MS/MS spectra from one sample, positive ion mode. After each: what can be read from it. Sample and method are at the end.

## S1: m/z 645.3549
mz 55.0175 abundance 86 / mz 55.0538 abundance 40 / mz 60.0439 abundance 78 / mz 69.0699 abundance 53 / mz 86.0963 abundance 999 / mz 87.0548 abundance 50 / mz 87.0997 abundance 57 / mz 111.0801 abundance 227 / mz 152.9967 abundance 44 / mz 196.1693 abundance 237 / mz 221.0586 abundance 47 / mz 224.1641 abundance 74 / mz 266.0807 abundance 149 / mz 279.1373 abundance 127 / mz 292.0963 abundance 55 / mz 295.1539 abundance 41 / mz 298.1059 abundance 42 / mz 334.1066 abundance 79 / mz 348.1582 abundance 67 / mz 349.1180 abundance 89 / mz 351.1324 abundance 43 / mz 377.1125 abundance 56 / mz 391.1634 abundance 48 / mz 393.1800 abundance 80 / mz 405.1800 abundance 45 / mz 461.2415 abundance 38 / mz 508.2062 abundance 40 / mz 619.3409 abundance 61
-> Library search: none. No confident formula. By mass alone: 87.0548 C3H7N2O+, 86.0963 C5H12N+, 69.0699 C5H9+, 60.0439 C2H6NO+, 55.0175 C3H3O+. It comes off at 12.2 min.

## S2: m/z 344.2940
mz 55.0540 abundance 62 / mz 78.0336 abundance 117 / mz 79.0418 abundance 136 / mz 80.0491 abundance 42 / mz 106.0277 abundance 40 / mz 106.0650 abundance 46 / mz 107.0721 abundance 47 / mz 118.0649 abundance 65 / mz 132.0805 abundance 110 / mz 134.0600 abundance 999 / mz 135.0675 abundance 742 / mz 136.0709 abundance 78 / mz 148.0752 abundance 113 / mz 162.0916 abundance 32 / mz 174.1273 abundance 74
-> Ion formula probably C23H38NO+. Confidence 0.50. It comes off at 10.5 min.
Structure candidates for C23H37NO [M+H]+, most likely first: CCCCCCCCC=CCCCCCCCC(=O)c1cccnc1 (in silico) (0.19) | something else (0.81)
Peak assignments: m/z 55.0540 C4H7+ | m/z 78.0336 C5H4N+ | m/z 79.0418 C5H5N+• | m/z 80.0491 C5H6N+ | m/z 106.0650 C7H8N+ | m/z 118.0649 C8H8N+ | m/z 132.0805 C9H10N+ | m/z 134.0600 C8H8NO+ | m/z 135.0675 C8H9NO+• | m/z 148.0752 C9H10NO+ | m/z 174.1273 C12H16N+

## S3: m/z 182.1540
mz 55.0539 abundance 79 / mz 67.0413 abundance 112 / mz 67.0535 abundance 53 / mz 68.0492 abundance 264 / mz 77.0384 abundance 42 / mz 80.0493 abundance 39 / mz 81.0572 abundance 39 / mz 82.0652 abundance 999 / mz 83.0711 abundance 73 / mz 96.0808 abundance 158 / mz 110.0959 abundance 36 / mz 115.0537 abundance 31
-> Likely formula C11H19NO ([M+H]+, ion C11H20NO+). Confidence 0.86. It comes off at 9.7 min.
Peak assignments: m/z 55.0539 C4H7+ | m/z 67.0535 C5H7+ | m/z 68.0492 C4H6N+ | m/z 77.0384 C6H5+ | m/z 82.0652 C5H8N+ | m/z 96.0808 C6H10N+ (loss of C5H10O)

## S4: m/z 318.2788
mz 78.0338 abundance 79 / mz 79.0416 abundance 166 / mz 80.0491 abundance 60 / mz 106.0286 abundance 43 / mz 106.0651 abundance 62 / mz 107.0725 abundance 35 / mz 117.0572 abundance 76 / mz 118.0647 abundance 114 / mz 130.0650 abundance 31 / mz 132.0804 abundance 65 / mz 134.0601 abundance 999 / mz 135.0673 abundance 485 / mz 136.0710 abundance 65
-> Ion formula probably C21H36NO+. Confidence 0.63. It comes off at 10.1 min.
Peak assignments: m/z 78.0338 C5H4N+ | m/z 79.0416 C5H5N+• | m/z 80.0491 C5H6N+ | m/z 106.0286 C6H4NO+ | m/z 106.0651 C7H8N+ | m/z 118.0647 C8H8N+ | m/z 132.0804 C9H10N+ | m/z 134.0601 C8H8NO+ | m/z 135.0673 C8H9NO+•

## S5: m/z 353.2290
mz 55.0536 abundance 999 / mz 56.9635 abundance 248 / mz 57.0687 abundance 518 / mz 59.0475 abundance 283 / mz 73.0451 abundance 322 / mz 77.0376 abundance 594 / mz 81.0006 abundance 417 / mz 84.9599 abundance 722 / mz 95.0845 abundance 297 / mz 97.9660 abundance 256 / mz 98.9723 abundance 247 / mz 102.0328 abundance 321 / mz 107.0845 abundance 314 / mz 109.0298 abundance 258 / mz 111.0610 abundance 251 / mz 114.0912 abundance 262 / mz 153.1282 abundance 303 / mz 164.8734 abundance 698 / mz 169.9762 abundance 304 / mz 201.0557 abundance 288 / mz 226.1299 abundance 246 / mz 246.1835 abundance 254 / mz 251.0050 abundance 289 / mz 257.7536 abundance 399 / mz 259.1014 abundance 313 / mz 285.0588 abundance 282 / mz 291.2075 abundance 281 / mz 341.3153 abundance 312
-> Ion formula probably C18H34NaO5+. This spectrum alone may not be enough to confirm it. Some main peaks are unassigned, so the spectrum may be mixed. It comes off at 12.0 min.

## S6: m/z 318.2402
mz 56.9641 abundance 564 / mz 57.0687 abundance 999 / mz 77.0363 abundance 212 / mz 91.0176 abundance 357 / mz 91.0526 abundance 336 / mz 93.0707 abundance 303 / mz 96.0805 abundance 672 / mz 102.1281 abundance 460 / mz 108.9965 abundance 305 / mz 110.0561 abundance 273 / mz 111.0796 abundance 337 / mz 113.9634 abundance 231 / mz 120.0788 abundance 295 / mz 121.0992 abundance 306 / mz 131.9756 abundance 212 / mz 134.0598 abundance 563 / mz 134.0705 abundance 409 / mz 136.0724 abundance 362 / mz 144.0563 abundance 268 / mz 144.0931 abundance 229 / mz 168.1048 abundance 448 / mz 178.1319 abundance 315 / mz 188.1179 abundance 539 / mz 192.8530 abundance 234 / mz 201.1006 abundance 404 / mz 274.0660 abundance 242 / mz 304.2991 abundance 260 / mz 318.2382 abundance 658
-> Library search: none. No confident formula. By mass alone: 102.1281 C6H16N+, 96.0805 C6H10N+. It comes off at 12.1 min.

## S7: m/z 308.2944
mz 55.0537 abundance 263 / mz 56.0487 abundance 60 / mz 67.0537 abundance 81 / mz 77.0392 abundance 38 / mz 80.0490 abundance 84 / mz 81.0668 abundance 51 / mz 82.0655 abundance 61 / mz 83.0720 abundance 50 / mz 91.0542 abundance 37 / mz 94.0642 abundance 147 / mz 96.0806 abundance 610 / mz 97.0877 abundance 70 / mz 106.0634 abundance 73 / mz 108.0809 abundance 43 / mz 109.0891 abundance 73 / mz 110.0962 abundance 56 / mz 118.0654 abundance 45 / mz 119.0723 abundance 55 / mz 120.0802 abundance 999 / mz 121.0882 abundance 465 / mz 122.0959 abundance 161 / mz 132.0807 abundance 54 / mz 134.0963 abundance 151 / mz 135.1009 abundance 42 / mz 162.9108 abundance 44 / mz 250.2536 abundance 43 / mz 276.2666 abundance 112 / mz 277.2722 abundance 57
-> Likely formula C20H37NO ([M+H]+, ion C20H38NO+). This scan alone may not settle the call. Confidence 0.73. It comes off at 10.0 min.
Peak assignments: m/z 55.0537 C4H7+ | m/z 56.0487 C3H6N+ | m/z 67.0537 C5H7+ | m/z 80.0490 C5H6N+ | m/z 82.0655 C5H8N+ | m/z 94.0642 C6H8N+ | m/z 96.0806 C6H10N+ | m/z 108.0809 C7H10N+ | m/z 110.0962 C7H12N+ | m/z 120.0802 C8H10N+ | m/z 121.0882 C8H11N+• | m/z 122.0959 C8H12N+ | m/z 134.0963 C9H12N+ | m/z 250.2536 C17H32N+ (loss of C3H6O)

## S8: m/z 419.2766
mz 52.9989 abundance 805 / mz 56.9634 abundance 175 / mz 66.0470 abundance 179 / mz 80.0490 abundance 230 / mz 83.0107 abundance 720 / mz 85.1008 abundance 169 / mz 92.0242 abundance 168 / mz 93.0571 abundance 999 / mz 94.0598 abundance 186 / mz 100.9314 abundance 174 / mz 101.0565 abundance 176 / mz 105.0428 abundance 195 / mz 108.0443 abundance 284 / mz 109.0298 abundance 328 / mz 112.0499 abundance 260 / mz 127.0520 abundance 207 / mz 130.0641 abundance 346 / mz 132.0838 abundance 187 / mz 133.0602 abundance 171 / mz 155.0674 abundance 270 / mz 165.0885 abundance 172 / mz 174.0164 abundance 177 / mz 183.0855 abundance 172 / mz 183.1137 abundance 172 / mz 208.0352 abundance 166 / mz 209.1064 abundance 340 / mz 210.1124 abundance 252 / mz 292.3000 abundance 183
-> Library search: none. No confident formula. By mass alone: 112.0499 C4H6N3O+, 108.0443 C6H6NO+, 92.0242 C4H2N3+, 85.1008 C6H13+, 80.0490 C5H6N+. It comes off at 12.8 min.

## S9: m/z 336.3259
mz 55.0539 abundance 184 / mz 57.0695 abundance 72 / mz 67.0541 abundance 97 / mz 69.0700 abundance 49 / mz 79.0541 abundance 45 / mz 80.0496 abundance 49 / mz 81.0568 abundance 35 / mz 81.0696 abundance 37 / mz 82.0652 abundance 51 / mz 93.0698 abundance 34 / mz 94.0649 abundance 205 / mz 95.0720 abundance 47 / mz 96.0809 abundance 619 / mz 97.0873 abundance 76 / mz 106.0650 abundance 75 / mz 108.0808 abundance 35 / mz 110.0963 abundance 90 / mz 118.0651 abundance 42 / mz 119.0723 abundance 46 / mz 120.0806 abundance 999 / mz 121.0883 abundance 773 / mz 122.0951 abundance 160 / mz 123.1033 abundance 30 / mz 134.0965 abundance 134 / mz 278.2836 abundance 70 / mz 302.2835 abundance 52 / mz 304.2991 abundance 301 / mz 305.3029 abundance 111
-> Ion formula probably C22H42NO+. Confidence 0.75. It comes off at 11.3 min.
Peak assignments: m/z 55.0539 C4H7+ | m/z 57.0695 C4H9+ | m/z 67.0541 C5H7+ | m/z 69.0700 C5H9+ | m/z 79.0541 C6H7+ | m/z 80.0496 C5H6N+ | m/z 82.0652 C5H8N+ | m/z 94.0649 C6H8N+ | m/z 96.0809 C6H10N+ | m/z 106.0650 C7H8N+ | m/z 110.0963 C7H12N+ | m/z 120.0806 C8H10N+ | m/z 121.0883 C8H11N+• | m/z 134.0965 C9H12N+ | m/z 278.2836 C19H36N+ (loss of C3H6O) | m/z 302.2835 C21H36N+ (loss of CH6O) | m/z 304.2991 C21H38N+ (loss of CH4O)

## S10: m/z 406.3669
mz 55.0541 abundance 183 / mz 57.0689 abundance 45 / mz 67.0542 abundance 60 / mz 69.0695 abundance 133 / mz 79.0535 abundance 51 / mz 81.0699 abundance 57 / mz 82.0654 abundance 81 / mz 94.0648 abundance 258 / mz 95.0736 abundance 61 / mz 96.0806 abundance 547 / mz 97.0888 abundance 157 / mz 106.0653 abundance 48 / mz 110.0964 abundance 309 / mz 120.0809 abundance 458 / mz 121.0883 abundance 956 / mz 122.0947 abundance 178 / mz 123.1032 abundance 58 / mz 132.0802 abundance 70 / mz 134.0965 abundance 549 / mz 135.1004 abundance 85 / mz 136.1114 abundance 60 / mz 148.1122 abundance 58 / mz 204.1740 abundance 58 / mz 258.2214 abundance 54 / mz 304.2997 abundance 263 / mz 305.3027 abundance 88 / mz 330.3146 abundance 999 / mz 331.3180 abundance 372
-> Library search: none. Candidate ion formulas, none certain: C26H48NO2+ (score 0.77, explains 83%). If right, neutral C26H47NO2, [M+H]+. Under C26H48NO2+: main product ions: 330.3146 C23H40N+, 304.2997 C21H38N+, 204.1740 C14H22N+, 148.1122 C10H14N+, 136.1114 C9H14N+, 134.0965 C9H12N+, 132.0802 C9H10N+, 120.0809 C8H10N+, 110.0964 C7H12N+, 106.0653 C7H8N+, 96.0806 C6H10N+, 94.0648 C6H8N+, 82.0654 C5H8N+, 81.0699 C6H9+, 79.0535 C6H7+, 69.0695 C5H9+, 67.0542 C5H7+, 57.0689 C4H9+, 55.0541 C4H7+. It comes off at 10.8 min.

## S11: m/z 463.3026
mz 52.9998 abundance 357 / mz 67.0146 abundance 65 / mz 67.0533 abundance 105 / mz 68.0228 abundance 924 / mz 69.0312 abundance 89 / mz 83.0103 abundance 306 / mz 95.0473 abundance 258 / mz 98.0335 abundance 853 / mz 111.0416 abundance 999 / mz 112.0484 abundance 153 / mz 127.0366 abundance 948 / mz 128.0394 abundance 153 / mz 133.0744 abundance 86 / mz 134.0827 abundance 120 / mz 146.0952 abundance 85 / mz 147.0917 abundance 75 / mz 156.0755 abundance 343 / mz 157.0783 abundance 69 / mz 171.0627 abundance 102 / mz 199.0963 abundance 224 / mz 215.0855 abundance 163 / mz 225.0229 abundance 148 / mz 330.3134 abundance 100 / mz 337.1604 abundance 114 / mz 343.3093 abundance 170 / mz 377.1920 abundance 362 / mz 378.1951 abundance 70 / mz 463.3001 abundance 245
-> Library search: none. Candidate ion formulas, none certain: C25H44NaO6+ (score 0.16, explains 79%). By mass alone: 147.0917 C9H11N2+. It comes off at 12.8 min.

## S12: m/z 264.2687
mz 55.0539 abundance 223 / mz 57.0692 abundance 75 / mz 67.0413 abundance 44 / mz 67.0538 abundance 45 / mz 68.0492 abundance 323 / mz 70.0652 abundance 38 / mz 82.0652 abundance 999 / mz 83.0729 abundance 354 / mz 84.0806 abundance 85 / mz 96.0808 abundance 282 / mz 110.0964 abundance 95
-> Likely formula C18H33N ([M+H]+, ion C18H34N+). Confidence 0.79. It comes off at 11.0 min.
Peak assignments: m/z 55.0539 C4H7+ | m/z 57.0692 C4H9+ | m/z 67.0538 C5H7+ | m/z 68.0492 C4H6N+ | m/z 82.0652 C5H8N+ | m/z 84.0806 C5H10N+ | m/z 96.0808 C6H10N+ | m/z 110.0964 C7H12N+

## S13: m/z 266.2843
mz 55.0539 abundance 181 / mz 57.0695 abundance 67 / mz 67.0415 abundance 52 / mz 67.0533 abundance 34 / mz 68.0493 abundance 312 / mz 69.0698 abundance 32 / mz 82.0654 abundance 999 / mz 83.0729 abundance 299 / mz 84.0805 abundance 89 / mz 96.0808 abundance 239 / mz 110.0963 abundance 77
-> Ion formula probably C18H36N+. Confidence 0.85. It comes off at 10.6 min.
Peak assignments: m/z 55.0539 C4H7+ | m/z 57.0695 C4H9+ | m/z 68.0493 C4H6N+ | m/z 82.0654 C5H8N+ | m/z 84.0805 C5H10N+ | m/z 96.0808 C6H10N+ | m/z 110.0963 C7H12N+

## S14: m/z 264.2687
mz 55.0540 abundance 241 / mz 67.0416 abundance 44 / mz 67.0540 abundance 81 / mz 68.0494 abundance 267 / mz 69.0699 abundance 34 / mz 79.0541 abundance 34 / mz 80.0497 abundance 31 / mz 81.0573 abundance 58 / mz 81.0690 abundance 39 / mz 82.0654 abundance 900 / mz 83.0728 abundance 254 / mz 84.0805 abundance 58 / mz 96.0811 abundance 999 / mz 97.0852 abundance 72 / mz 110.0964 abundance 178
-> Likely formula C18H33N ([M+H]+, ion C18H34N+). Confidence 0.79. It comes off at 9.7 min.
Peak assignments: m/z 55.0540 C4H7+ | m/z 67.0540 C5H7+ | m/z 68.0494 C4H6N+ | m/z 82.0654 C5H8N+ | m/z 84.0805 C5H10N+ | m/z 96.0811 C6H10N+ | m/z 110.0964 C7H12N+

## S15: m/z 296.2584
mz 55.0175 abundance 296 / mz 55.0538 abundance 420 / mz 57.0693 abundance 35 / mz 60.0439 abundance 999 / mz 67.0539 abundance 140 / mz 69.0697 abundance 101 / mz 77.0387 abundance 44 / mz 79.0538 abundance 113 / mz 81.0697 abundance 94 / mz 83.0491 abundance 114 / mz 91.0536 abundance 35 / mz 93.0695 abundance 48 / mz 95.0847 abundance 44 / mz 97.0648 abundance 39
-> Likely formula C18H33NO2 ([M+H]+, ion C18H34NO2+). Confidence 0.86. It comes off at 12.2 min.
Peak assignments: m/z 55.0175 C3H3O+ | m/z 55.0538 C4H7+ | m/z 60.0439 C2H6NO+ | m/z 67.0539 C5H7+ | m/z 69.0697 C5H9+ | m/z 77.0387 C6H5+ | m/z 79.0538 C6H7+ | m/z 81.0697 C6H9+ | m/z 83.0491 C5H7O+ | m/z 93.0695 C7H9+ | m/z 95.0847 C7H11+

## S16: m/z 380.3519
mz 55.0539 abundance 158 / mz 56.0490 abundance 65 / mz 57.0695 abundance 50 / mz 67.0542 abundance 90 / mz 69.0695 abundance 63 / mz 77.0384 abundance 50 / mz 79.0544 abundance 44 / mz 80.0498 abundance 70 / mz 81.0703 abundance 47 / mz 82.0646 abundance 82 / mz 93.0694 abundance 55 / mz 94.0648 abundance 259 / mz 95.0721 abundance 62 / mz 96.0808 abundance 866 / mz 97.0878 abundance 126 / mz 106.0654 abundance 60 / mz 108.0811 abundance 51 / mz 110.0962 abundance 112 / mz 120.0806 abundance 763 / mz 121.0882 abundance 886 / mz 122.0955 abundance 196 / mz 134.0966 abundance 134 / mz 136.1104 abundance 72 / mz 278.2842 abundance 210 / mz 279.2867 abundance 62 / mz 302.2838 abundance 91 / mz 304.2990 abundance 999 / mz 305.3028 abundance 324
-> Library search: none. Candidate ion formulas, none certain: C24H46NO2+ (score 0.85, explains 84%). If right, neutral C24H45NO2, [M+H]+. Under C24H46NO2+: peaks explained: 304.2990 C21H38N+, 302.2838 C21H36N+, 278.2842 C19H36N+, 134.0966 C9H12N+, 122.0955 C8H12N+, 120.0806 C8H10N+, 110.0962 C7H12N+, 108.0811 C7H10N+, 106.0654 C7H8N+, 96.0808 C6H10N+, 94.0648 C6H8N+, 93.0694 C7H9+, 82.0646 C5H8N+, 81.0703 C6H9+, 80.0498 C5H6N+, 79.0544 C6H7+, 77.0384 C6H5+, 69.0695 C5H9+, 67.0542 C5H7+, 57.0695 C4H9+, 56.0490 C3H6N+, 55.0539 C4H7+. It comes off at 10.5 min.

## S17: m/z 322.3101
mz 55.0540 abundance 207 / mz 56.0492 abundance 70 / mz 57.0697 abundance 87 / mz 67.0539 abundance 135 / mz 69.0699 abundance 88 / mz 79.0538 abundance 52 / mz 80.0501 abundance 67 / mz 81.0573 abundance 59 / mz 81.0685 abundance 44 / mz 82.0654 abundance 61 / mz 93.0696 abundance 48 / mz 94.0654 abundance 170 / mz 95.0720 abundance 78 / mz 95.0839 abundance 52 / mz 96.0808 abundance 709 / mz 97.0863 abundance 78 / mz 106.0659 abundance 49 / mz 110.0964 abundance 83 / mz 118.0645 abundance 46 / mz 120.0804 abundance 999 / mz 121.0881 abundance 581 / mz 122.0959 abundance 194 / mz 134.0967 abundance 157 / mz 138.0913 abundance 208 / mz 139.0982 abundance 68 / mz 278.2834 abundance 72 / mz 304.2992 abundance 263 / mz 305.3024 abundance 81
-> Ion formula probably C21H40NO+. Confidence 0.83. It comes off at 10.4 min.
Peak assignments: m/z 55.0540 C4H7+ | m/z 56.0492 C3H6N+ | m/z 57.0697 C4H9+ | m/z 67.0539 C5H7+ | m/z 69.0699 C5H9+ | m/z 79.0538 C6H7+ | m/z 80.0501 C5H6N+ | m/z 82.0654 C5H8N+ | m/z 93.0696 C7H9+ | m/z 94.0654 C6H8N+ | m/z 96.0808 C6H10N+ | m/z 106.0659 C7H8N+ | m/z 110.0964 C7H12N+ | m/z 120.0804 C8H10N+ | m/z 121.0881 C8H11N+• | m/z 122.0959 C8H12N+ | m/z 134.0967 C9H12N+ | m/z 138.0913 C8H12NO+ | m/z 278.2834 C19H36N+ (loss of C2H4O) | m/z 304.2992 C21H38N+ (loss of H2O)

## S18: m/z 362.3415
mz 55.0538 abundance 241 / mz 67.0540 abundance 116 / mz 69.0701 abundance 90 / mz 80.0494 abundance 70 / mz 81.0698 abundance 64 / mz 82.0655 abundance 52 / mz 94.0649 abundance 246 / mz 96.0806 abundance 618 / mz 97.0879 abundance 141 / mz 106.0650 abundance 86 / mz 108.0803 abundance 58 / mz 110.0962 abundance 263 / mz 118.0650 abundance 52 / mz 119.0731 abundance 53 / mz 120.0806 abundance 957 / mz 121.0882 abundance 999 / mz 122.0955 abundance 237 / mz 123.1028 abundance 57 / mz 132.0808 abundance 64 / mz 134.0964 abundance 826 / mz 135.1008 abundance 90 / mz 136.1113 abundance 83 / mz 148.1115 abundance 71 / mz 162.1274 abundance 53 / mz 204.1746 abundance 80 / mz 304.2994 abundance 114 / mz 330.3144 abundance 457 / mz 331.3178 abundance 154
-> Ion formula probably C24H44NO+. Confidence 0.78. It comes off at 11.6 min.
Peak assignments: m/z 55.0538 C4H7+ | m/z 67.0540 C5H7+ | m/z 69.0701 C5H9+ | m/z 80.0494 C5H6N+ | m/z 81.0698 C6H9+ | m/z 82.0655 C5H8N+ | m/z 94.0649 C6H8N+ | m/z 96.0806 C6H10N+ | m/z 106.0650 C7H8N+ | m/z 108.0803 C7H10N+ | m/z 110.0962 C7H12N+ | m/z 118.0650 C8H8N+ | m/z 120.0806 C8H10N+ | m/z 121.0882 C8H11N+• | m/z 122.0955 C8H12N+ | m/z 132.0808 C9H10N+ | m/z 134.0964 C9H12N+ | m/z 136.1113 C9H14N+ | m/z 148.1115 C10H14N+ | m/z 162.1274 C11H16N+ | m/z 204.1746 C14H22N+ | m/z 304.2994 C21H38N+ (loss of C3H6O) | m/z 330.3144 C23H40N+ (loss of CH4O)

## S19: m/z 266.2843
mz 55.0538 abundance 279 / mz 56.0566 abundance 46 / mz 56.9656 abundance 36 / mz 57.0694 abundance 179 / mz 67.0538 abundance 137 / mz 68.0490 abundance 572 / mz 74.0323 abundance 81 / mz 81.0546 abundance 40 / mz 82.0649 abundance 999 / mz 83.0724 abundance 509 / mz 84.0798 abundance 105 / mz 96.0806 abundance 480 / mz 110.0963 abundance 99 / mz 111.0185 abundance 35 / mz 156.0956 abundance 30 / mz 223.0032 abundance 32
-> [M+H]+ of C18H35N; a weak lead is 5-methyl-4-tridecyl-3,4-dihydro-2H-pyrrole, CCCCCCCCCCCCCC1CCN=C1C or something close to it. Confidence 0.56. It comes off at 12.0 min.
Structure candidates for C18H35N [M+H]+, most likely first: 5-methyl-4-tridecyl-3,4-dihydro-2H-pyrrole, CCCCCCCCCCCCCC1CCN=C1C (0.56) | 6-tridecyl-2,3,4,5-tetrahydropyridine, CCCCCCCCCCCCCC1=NCCCC1 (0.05) | something else (0.39)
Peak assignments: m/z 55.0538 C4H7+ | m/z 57.0694 C4H9+ | m/z 67.0538 C5H7+ | m/z 68.0490 C4H6N+ | m/z 82.0649 C5H8N+ | m/z 84.0798 C5H10N+ | m/z 96.0806 C6H10N+ | m/z 110.0963 C7H12N+

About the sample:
Listed for the study as a whole: bacterial community associated with wheatgrass, Agropyron cristatum
Instrument: Agilent iFunnel 6550 Q-ToF LC/MS System
Study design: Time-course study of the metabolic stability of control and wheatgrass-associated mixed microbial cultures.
Preparation in this study: Agilent Eclipse C18 column (1.8 um, 2.1x50 mm), water/acetonitrile gradient with 0.1% formic acid, 2-98% in 18 min, 0.4 mL/min; Agilent 6550 Q-ToF, positive mode MS/MS.
Sample metadata: material: mixed microbial culture
Data set: Metabolic output from Wheatgrass Mixed Microbial Culture
